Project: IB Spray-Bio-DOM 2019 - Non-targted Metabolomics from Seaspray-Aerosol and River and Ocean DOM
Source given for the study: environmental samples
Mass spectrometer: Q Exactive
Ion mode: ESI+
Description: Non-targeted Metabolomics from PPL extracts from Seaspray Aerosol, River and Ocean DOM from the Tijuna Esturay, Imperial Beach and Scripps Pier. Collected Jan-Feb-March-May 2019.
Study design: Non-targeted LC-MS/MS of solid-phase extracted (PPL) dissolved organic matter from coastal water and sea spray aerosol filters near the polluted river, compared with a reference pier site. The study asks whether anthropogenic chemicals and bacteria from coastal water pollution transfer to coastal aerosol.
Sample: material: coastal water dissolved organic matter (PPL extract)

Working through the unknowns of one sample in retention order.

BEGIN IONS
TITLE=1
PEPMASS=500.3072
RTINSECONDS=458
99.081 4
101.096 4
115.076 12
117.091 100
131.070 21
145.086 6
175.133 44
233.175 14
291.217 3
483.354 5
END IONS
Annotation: Ranked ion formulas (unconfirmed): C22H46NO11+ (93% of fragment height). If right, neutral C22H42O11, [M+NH4]+. Under C22H46NO11+: assigned ions: 233.175 C12H25O4+, 175.133 C9H19O3+, 145.086 C7H13O3+, 131.070 C6H11O3+, 117.091 C6H13O2+, 115.076 C6H11O2+, 101.096 C6H13O+, 99.081 C6H11O+. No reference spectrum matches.

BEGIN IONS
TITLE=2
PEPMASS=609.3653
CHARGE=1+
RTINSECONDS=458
83.086 5 C6H11+
126.091 5 C7H12NO+
166.086 14 C9H12NO2+
180.102 15 C10H14NO2+
194.118 6 C11H16NO2+
358.189 3
359.197 100 C20H27N2O4+
484.281 79 C27H38N3O5+ loss of C7H11NO
609.366 95 C34H49N4O6+ precursor
END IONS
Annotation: C34H49N4O6+; most likely C34H48N4O6 as [M+H]+. No structure assigned.
Chance of each structure for C34H48N4O6 [M+H]+: CCC1C(=O)NC(C(C)C2=NC(=Cc3[nH]c(CC4NC(=O)C(C)C4CC)c(C)c3CCC(=O)O)C(CCC(=O)O)=C2C)C1C 16% | CCC1=C(C)C(Cc2[nH]c(CC3N=C(CC4NC(=O)C(C)C4CC)C(C)=C3CCC(=O)O)c(CCC(=O)OC)c2C)NC1=O (in silico) 4% | none of these 80%

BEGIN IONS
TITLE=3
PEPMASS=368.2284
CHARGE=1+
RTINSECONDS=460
87.044 11 C4H7O2+
89.060 13 C4H9O2+
97.101 5 C7H13+
125.096 9 C8H13O+
131.070 90 C6H11O3+
133.086 5
145.086 100 C7H13O3+
157.122 10 C9H17O2+
169.122 4
177.112 5 C8H17O4+ loss of C8H17NO4
189.112 3
319.212 4
END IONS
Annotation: Best ion formula, uncertain: C16H34NO8+.

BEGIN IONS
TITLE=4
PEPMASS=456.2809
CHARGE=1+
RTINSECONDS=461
87.044 8 C4H7O2+
117.055 5 C5H9O3+
117.091 11 C6H13O2+
131.070 100 C6H11O3+
145.086 48 C7H13O3+
175.133 4
189.112 4 C9H17O4+
456.280 3 C20H42NO10+ precursor
END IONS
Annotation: C20H42NO10+; most likely C20H38O10 as [M+NH4]+. No structure assigned.

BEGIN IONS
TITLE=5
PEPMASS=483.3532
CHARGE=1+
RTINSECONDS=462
99.081 6 C6H11O+
101.096 4
115.076 13 C6H11O2+
117.091 100 C6H13O2+
131.070 5 C6H11O3+
175.133 31 C9H19O3+
233.175 8 C12H25O4+
END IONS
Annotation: [M+H]+ of C24H50O9; best candidate, uncertain: PPG (8), CC(O)COC(C)COC(C)COC(C)COC(C)COC(C)COC(C)COC(C)CO. Class: Organooxygen compounds.
Chance of each structure for C24H50O9 [M+H]+: PPG (8), CC(O)COC(C)COC(C)COC(C)COC(C)COC(C)COC(C)COC(C)CO 63% | CC(O)COC(C)COC(C)COC(C)COCC(C)OCC(C)OCC(C)OCC(C)O 6% | OCCCOCCCOCCCOCCCOCCCOCCCOCCCOCCCO 6% | none of these 25%

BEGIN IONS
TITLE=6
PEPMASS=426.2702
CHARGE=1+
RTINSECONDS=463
85.065 3
87.044 7 C4H7O2+
103.075 15 C5H11O2+
117.091 5 C6H13O2+
131.070 100 C6H11O3+
145.086 88 C7H13O3+
180.102 6 C10H14NO2+
181.106 5
189.112 4
END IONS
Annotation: C19H40NO9+; most likely C19H36O9 as [M+NH4]+. No structure assigned.

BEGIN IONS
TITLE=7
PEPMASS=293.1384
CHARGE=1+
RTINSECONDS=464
81.070 12 C6H9+
95.086 15 C7H11+ loss of C9H10O5
107.086 13 C8H11+ loss of C8H10O5
117.055 36 C5H9O3+ loss of C11H12O2
119.086 14 C9H11+ loss of C7H10O5
133.101 13
145.101 17 C11H13+ loss of C5H8O5
159.081 14 C11H11O+ loss of C5H10O4
159.117 18 C12H15+ loss of C4H6O5
161.096 29 C11H13O+ loss of C5H8O4
173.096 19 C12H13O+ loss of C4H8O4
173.133 15 C13H17+ loss of C3H4O5
177.055 37 C10H9O3+ loss of C6H12O2
187.112 16 C13H15O+ loss of C3H6O4
191.107 100 C12H15O2+ loss of C4H6O3
201.091 14 C13H13O2+ loss of C3H8O3
201.128 15 C14H17O+ loss of C2H4O4
205.123 15 C13H17O2+ loss of C3H4O3
215.107 19 C14H15O2+ loss of C2H6O3
215.143 14 C15H19O+ loss of CH2O4
233.117 20 C14H17O3+ loss of C2H4O2
233.137 33
243.140 12
247.169 14
261.132 14
275.129 12 C16H19O4+ loss of H2O
275.165 16
293.139 65 C16H21O5+ precursor
END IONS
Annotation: Composition C16H21O5+; not identified further. This scan alone may not settle the call.

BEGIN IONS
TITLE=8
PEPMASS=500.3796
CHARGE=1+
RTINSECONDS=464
99.081 6 C6H11O+
101.096 4 C6H13O+
115.076 14 C6H11O2+
117.091 100 C6H13O2+
131.070 15 C6H11O3+
145.086 3
175.133 44 C9H19O3+
233.175 15 C12H25O4+
291.217 4
483.354 5 C24H51O9+ loss of NH3
END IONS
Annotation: Likely PPG (8), CC(O)COC(C)COC(C)COC(C)COC(C)COC(C)COC(C)COC(C)CO (C24H50O9, [M+NH4]+).
Chance of each structure for C24H50O9 [M+NH4]+: PPG (8), CC(O)COC(C)COC(C)COC(C)COC(C)COC(C)COC(C)COC(C)CO 77% | OCCCOCCCOCCCOCCCOCCCOCCCOCCCOCCCO 5% | CC(O)COC(C)COC(C)COC(C)COCC(C)OCC(C)OCC(C)OCC(C)O 4% | none of these 14%

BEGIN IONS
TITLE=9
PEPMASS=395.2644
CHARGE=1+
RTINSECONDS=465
85.065 3
87.044 16 C4H7O2+
89.060 4 C4H9O2+
117.055 5 C5H9O3+
131.071 20 C6H11O3+
133.086 3
145.086 100 C7H13O3+
158.118 3
END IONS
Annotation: Best ion formula, uncertain: C19H39O8+. Another ion of the same compound would help confirm this.

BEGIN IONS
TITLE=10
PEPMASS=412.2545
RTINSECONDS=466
87.044 9 C4H7O2+
117.055 16 C5H9O3+
131.070 72 C6H11O3+
145.086 100 C7H13O3+
END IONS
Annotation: C18H38NO9+; most likely C18H34O9 as [M+NH4]+. No structure assigned.

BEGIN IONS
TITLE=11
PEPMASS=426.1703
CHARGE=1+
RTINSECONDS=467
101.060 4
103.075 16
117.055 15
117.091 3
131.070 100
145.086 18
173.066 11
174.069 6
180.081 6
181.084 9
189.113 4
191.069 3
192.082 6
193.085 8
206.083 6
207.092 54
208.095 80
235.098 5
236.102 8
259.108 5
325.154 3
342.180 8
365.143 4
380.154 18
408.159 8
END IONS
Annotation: Low-mass fragments fit 145.086 C7H13O3+, 131.070 C6H11O3+, 117.055 C5H9O3+, 103.075 C5H11O2+. No confident formula. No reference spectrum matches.

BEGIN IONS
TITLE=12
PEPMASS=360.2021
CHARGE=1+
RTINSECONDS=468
87.044 4 C4H7O2+
93.070 8 C7H9+
117.055 100 C5H9O3+
121.065 49 C8H9O+
135.080 4
161.081 6 C7H13O4+ loss of C10H17NO3
165.091 16 C10H13O2+ loss of C7H17NO5
209.117 8 C12H17O3+ loss of C5H13NO4
END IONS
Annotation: Likely COC(=O)COCCOCCOCCOCCOc1ccccc1 (C17H26O7, [M+NH4]+).
Chance of each structure for C17H26O7 [M+NH4]+: COC(=O)COCCOCCOCCOCCOc1ccccc1 72% | none of these 28%

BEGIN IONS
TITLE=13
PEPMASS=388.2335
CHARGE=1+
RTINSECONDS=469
81.070 63 C6H9+
89.060 64 C4H9O2+
91.054 70 C7H7+
93.070 62 C7H9+
95.086 74 C7H11+
101.060 51 C5H9O2+
105.070 44 C8H9+
107.086 62 C8H11+
109.101 54 C8H13+
115.076 74 C6H11O2+
117.055 100 C5H9O3+
119.086 64 C9H11+
121.065 55 C8H9O+
121.101 51 C9H13+
133.101 48
135.081 45 C9H11O+
144.102 54 C7H14NO2+
159.117 45 C12H15+
161.096 45 C11H13O+
165.092 45 C10H13O2+
261.112 48
303.160 54 C18H23O4+ loss of CH11NO3
321.133 47
321.171 58 C18H25O5+ loss of CH9NO2
328.249 56
339.145 50
356.248 48
370.284 66
END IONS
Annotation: Best ion formula, uncertain: C19H34NO7+.

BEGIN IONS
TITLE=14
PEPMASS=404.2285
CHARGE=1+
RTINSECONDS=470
87.044 4 C4H7O2+
93.070 9 C7H9+
117.055 100 C5H9O3+
121.065 55 C8H9O+
135.080 3
161.081 8 C7H13O4+
165.091 25 C10H13O2+
209.117 7 C12H17O3+ loss of C7H17NO5
404.230 3 C19H34NO8+ precursor
END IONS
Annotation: [M+NH4]+ of C19H30O8; best candidate, uncertain: COC(=O)COCCOCCOCCOCCOCCOc1ccccc1. Class: Phenol ethers.
Chance of each structure for C19H30O8 [M+NH4]+: COC(=O)COCCOCCOCCOCCOCCOc1ccccc1 69% | none of these 31%

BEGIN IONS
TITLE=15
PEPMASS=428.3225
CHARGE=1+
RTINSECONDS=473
87.044 3
87.081 3
97.065 23 C6H9O+
101.060 3
115.076 100 C6H11O2+
117.091 4
121.029 20 C7H5O2+
122.032 8
131.070 5 C6H11O3+
173.118 7 C9H17O3+
182.118 7 C10H16NO2+
183.121 5
231.159 10 C12H23O4+ loss of C8H23NO4
308.206 6
END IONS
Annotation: C20H46NO8+; most likely C20H42O8 as [M+NH4]+. No structure assigned.

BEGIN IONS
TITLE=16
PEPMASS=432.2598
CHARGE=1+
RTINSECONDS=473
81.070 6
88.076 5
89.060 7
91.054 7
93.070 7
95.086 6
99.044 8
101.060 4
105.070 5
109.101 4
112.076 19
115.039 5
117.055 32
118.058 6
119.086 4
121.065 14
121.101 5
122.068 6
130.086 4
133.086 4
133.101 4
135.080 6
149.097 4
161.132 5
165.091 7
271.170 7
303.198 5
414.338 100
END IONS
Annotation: Best ion formula, uncertain: C21H38NO8+. Another ion of the same compound would help confirm this. Much of the strong signal is not assigned to this ion.

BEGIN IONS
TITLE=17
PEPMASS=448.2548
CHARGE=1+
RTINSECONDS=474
87.044 5 C4H7O2+
89.060 3
93.070 10 C7H9+
117.055 100 C5H9O3+
121.065 59 C8H9O+
147.080 3
161.081 9 C7H13O4+
165.091 25 C10H13O2+
209.117 8 C12H17O3+
448.254 4 C21H38NO9+ precursor
END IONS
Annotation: Likely COC(=O)COCCOCCOCCOCCOCCOCCOc1ccccc1 (C21H34O9, [M+NH4]+).
Chance of each structure for C21H34O9 [M+NH4]+: COC(=O)COCCOCCOCCOCCOCCOCCOc1ccccc1 72% | none of these 28%

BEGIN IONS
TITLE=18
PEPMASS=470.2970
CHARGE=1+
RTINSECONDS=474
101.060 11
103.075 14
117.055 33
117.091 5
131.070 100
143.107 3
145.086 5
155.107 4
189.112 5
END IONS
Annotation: Ranked ion formulas (unconfirmed): C21H44NO10+ (100% of fragment height). If right, neutral C21H40O10, [M+NH4]+. Under C21H44NO10+: fragments: 189.112 C9H17O4+, 155.107 C9H15O2+, 145.086 C7H13O3+, 131.070 C6H11O3+, 117.091 C6H13O2+, 117.055 C5H9O3+, 103.075 C5H11O2+, 101.060 C5H9O2+. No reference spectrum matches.

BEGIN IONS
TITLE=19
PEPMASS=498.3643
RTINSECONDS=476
81.070 3
87.044 5 C4H7O2+
89.060 5 C4H9O2+
95.086 3
97.065 18 C6H9O+
99.080 5 C6H11O+
101.096 5 C6H13O+
115.076 85 C6H11O2+
117.091 100 C6H13O2+
131.070 18 C6H11O3+
133.086 4
145.086 9 C7H13O3+
155.143 4 C10H19O+
158.118 6 C8H16NO2+
173.117 5 C9H17O3+
175.133 36 C9H19O3+
231.159 4 C12H23O4+
233.175 12 C12H25O4+
END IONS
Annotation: C24H52NO9+; most likely C24H48O9 as [M+NH4]+. No structure assigned.
